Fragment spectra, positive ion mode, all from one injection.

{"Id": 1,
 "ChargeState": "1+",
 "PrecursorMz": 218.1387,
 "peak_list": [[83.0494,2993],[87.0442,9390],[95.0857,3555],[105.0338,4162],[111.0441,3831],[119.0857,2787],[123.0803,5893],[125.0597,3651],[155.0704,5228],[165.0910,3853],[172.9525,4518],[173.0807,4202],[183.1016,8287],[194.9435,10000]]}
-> C10H20NO4+; most likely C10H16O4 as [M+NH4]+. No structure assigned. RT 77 s.
Peak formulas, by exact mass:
  183.1016 C10H15O3+ (loss of H2O + NH3)
  173.0807 C8H13O4+ (loss of C2H7N)
  165.0910 C10H13O2+ (loss of 2 H2O + NH3)
  155.0704 C8H11O3+ (loss of C2H9NO)
  125.0597 C7H9O2+ (loss of C3H11NO2)
  123.0803 C8H11O+ (loss of C2H9NO3)
  119.0857 C9H11+ (loss of CH9NO4)
  111.0441 C6H7O2+ (loss of C4H13NO2)
  105.0338 C7H5O+ (loss of C3H15NO3)
  95.0857 C7H11+ (loss of C3H9NO4)
  87.0442 C4H7O2+ (loss of C6H13NO2)
  83.0494 C5H7O+ (loss of C5H13NO3)

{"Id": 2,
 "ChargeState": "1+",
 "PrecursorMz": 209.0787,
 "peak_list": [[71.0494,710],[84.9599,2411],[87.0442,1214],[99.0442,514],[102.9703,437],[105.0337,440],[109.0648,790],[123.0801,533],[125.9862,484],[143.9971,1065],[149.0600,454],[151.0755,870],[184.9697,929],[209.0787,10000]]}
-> C9H14NaO4+; most likely C9H14O4 as [M+Na]+. No structure assigned. This ion alone may not settle the call. RT 77 s.
Peak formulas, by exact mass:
  209.0787 C9H14NaO4+ precursor
  151.0755 C9H11O2+ (loss of H3NaO2)
  149.0600 C9H9O2+ (loss of H5NaO2)
  123.0801 C8H11O+ (loss of CH3NaO3)
  109.0648 C7H9O+ (loss of C2H5NaO3)
  105.0337 C7H5O+ (loss of C2H9NaO3)
  99.0442 C5H7O2+ (loss of C4H7NaO2)
  87.0442 C4H7O2+ (loss of C5H7NaO2)
  71.0494 C4H7O+ (loss of C5H7NaO3)

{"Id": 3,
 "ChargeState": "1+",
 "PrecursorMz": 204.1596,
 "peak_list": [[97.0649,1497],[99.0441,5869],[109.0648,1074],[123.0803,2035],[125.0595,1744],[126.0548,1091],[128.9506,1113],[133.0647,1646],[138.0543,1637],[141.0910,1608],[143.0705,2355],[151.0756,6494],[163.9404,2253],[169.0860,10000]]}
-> Tentative composition C10H22NO3+. Much of the strong signal is not assigned to this ion. RT 78 s.

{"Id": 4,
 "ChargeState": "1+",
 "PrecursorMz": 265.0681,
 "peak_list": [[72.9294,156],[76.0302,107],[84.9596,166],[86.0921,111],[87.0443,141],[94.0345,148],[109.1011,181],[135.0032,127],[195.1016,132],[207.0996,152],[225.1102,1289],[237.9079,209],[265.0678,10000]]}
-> The ion is C11H14NaO6+. This ion alone may not settle the call. RT 78 s.

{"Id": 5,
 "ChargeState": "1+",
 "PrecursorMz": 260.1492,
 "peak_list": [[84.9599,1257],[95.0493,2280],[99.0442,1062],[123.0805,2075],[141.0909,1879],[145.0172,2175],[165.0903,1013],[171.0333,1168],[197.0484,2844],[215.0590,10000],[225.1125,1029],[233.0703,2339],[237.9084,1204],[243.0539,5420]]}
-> Tentative composition C12H22NO5+. A better scan would help confirm this. Much of the strong signal is not assigned to this ion. RT 78 s.

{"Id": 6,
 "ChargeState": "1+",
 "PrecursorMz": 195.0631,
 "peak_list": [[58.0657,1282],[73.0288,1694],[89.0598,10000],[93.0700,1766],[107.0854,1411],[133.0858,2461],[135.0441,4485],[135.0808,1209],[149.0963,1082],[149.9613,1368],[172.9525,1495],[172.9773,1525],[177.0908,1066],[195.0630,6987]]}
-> Tentative composition C8H12NaO4+. A better scan would help confirm this. RT 79 s.
Peak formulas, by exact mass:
  195.0630 C8H12NaO4+ precursor
  135.0441 C8H7O2+ (loss of H5NaO2)
  93.0700 C7H9+ (loss of CH3NaO4)
  89.0598 C4H9O2+ (loss of C4H3NaO2)
  73.0288 C3H5O2+ (loss of C5H7NaO2)

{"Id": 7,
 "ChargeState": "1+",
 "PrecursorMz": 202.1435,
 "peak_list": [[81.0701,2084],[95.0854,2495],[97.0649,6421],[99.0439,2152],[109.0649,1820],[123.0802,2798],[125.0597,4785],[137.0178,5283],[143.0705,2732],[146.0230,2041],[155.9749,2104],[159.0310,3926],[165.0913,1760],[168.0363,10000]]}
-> C10H20NO3+; most likely C10H16O3 as [M+NH4]+. No structure assigned. RT 79 s.
Peak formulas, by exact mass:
  143.0705 C7H11O3+ (loss of C3H9N)
  125.0597 C7H9O2+ (loss of C3H11NO)
  123.0802 C8H11O+ (loss of C2H9NO2)
  109.0649 C7H9O+ (loss of C3H11NO2)
  99.0439 C5H7O2+ (loss of C5H13NO)
  97.0649 C6H9O+ (loss of C4H11NO2)
  95.0854 C7H11+ (loss of C3H9NO3)
  81.0701 C6H9+ (loss of C4H11NO3)

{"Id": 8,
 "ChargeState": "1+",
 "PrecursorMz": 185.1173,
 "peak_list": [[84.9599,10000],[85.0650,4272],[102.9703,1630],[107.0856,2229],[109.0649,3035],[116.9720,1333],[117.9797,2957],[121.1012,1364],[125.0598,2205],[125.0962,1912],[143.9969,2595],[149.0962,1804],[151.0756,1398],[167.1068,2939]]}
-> C10H17O3+; most likely C10H16O3 as [M+H]+. No structure assigned. RT 80 s.
Peak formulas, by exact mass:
  167.1068 C10H15O2+ (loss of H2O)
  151.0756 C9H11O2+ (loss of CH6O)
  149.0962 C10H13O+ (loss of 2 H2O)
  125.0962 C8H13O+ (loss of C2H4O2)
  125.0598 C7H9O2+ (loss of C3H8O)
  121.1012 C9H13+ (loss of CH2O2 + H2O)
  109.0649 C7H9O+ (loss of C3H8O2)
  107.0856 C8H11+ (loss of C2H6O3)
  85.0650 C5H9O+ (loss of C5H8O2)

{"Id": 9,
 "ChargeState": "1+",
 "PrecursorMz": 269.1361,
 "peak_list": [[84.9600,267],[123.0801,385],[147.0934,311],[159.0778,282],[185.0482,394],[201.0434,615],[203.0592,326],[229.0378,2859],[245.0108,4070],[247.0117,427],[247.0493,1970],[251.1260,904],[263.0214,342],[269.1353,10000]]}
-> Losses from the precursor: H2O to 251.1260. RT 80 s.

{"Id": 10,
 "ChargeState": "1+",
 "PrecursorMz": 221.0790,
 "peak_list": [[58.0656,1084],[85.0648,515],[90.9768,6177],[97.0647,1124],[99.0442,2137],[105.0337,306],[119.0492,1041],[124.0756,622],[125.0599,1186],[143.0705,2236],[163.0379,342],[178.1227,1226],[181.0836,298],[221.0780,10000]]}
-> Tentative composition C10H14NaO4+. A better scan would help confirm this. RT 80 s.

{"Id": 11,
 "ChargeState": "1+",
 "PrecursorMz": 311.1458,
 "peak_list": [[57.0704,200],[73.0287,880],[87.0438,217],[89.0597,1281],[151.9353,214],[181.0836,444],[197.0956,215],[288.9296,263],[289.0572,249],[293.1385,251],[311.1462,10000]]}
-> Tentative composition C14H24NaO6+. A better scan would help confirm this. RT 81 s.
Peak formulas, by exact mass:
  311.1462 C14H24NaO6+ precursor
  181.0836 C8H14NaO3+ (loss of C6H10O3)
  89.0597 C4H9O2+
  87.0438 C4H7O2+
  73.0287 C3H5O2+
  57.0704 C4H9+

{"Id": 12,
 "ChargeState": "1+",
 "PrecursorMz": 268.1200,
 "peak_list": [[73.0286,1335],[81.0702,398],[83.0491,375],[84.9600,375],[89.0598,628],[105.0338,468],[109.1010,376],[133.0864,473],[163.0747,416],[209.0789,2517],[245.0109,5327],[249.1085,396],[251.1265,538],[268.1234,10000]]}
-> Low-mass fragments fit 109.1010 C8H13+, 89.0598 C4H9O2+, 81.0702 C6H9+, 73.0286 C3H5O2+. RT 81 s.

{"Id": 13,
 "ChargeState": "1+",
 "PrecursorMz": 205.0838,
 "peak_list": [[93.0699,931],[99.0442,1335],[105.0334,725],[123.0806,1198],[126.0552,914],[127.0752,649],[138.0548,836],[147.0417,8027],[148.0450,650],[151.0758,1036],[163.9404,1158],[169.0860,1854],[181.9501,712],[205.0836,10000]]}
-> Tentative composition C10H14NaO3+. RT 82 s.
Peak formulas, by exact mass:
  205.0836 C10H14NaO3+ precursor
  169.0860 C9H13O3+ (loss of CHNa)
  151.0758 C9H11O2+ (loss of CH3NaO)
  147.0417 C7H8NaO2+ (loss of C3H6O)
  127.0752 C7H11O2+ (loss of C3H3NaO)
  123.0806 C8H11O+ (loss of C2H3NaO2)
  105.0334 C7H5O+ (loss of C3H9NaO2)
  99.0442 C5H7O2+ (loss of C5H7NaO)
  93.0699 C7H9+ (loss of C3H5NaO3)
Structure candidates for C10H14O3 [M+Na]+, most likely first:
  2,2,6-trimethyl-7,7a-dihydro-3aH-1,3-benzodioxol-4-one, CC1=CC(=O)C2OC(C)(C)OC2C1, p=0.05
  2,2-dimethyl-4,4a,8,8a-tetrahydro-1,3-benzodioxin-5-one, CC1(C)OCC2C(=O)C=CCC2O1, p=0.04
  2,2,3a-trimethyl-4,7a-dihydro-1,3-benzodioxol-5-one, CC1(C)OC2C=CC(=O)CC2(C)O1, p=0.03
  none of these, p=0.88

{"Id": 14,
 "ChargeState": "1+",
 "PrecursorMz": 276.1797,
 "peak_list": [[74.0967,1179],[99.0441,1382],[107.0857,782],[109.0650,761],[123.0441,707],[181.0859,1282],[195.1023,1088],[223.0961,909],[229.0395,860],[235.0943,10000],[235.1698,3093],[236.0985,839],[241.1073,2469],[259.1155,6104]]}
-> The ion is C13H26NO5+. A better scan would help confirm this. Much of the strong signal is not assigned to this ion. RT 83 s.

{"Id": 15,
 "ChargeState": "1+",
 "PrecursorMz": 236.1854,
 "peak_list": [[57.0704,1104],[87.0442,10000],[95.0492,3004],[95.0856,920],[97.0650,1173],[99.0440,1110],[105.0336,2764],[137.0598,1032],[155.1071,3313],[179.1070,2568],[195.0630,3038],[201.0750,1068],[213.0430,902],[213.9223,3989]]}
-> Tentative composition C11H26NO4+. RT 84 s.
Peak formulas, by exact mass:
  155.1071 C9H15O2+ (loss of C2H11NO2)
  99.0440 C5H7O2+ (loss of C6H19NO2)
  97.0650 C6H9O+ (loss of C5H17NO3)
  95.0856 C7H11+ (loss of C4H15NO4)
  95.0492 C6H7O+ (loss of C5H19NO3)
  87.0442 C4H7O2+ (loss of C7H19NO2)
  57.0704 C4H9+ (loss of C7H17NO4)

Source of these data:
Organism or sample type: Homo sapiens
MS platform: Q Exactive
Study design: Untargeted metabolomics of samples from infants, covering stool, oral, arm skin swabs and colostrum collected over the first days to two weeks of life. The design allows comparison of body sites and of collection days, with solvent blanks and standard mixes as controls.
Extract: ethanol-water (9:1)
Method: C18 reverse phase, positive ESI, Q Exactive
Material: arm skin swab
Time: day 7
Tags: SEED, untargeted metabolomics, fecal
Repository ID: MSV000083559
